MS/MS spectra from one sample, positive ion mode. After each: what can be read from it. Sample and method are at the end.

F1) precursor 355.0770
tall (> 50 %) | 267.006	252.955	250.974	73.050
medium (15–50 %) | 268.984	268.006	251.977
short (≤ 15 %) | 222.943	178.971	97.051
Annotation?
Reads as inorganic or metal-containing ion. Estimated probability 0.80. RT = 733 s

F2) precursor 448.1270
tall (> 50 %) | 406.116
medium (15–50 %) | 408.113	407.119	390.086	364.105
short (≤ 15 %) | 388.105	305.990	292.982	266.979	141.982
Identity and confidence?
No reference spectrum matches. No confident formula. Precursor loses C2H2O to 406.116, C2H4O2 to 388.105. RT = 765 s

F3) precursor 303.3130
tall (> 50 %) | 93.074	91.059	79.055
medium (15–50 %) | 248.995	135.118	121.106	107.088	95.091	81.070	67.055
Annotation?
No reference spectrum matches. No confident formula. Small ions: 81.070 C6H9+, 79.055 C6H7+, 67.055 C5H7+. RT = 783 s

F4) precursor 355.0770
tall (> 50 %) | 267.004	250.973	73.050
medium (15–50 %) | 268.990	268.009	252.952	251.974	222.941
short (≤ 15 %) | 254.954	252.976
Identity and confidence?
Reads as inorganic or metal-containing ion. Estimated probability 0.80. RT = 793 s

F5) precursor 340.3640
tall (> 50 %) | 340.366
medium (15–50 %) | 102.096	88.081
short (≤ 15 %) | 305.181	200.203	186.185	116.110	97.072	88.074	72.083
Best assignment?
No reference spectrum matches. No confident formula. RT = 878 s

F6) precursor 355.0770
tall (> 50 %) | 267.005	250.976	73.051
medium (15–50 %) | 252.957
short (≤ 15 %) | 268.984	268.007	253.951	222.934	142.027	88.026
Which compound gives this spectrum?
Reads as inorganic or metal-containing ion. Estimated probability 0.80. RT = 897 s

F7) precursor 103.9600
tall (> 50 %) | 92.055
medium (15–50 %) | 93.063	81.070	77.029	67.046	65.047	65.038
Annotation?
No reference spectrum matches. No confident formula. RT = 903 s

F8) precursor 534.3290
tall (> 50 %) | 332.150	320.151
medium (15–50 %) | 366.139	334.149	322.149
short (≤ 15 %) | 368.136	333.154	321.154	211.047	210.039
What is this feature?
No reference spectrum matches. Ranked ion formulas (unconfirmed): C30H48NO5S+ (score 0.78, explains 83%). Under C30H48NO5S+: peaks explained: 366.139 C18H24NO5S+, 334.149 C18H24NO3S+, 332.150 C18H22NO5+, 322.149 C17H24NO3S+, 320.151 C17H22NO5+, 210.039 C13H8NS+. RT = 905 s

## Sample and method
Species: Bacillus velezensis and Gaeumannomyces graminis
Instrument: Xevo G2 Q-Tof
Preparation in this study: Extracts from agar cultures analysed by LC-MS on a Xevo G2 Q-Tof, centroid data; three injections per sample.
Sample metadata: setting: interaction zone; treatment: co-culture with G. graminis
Data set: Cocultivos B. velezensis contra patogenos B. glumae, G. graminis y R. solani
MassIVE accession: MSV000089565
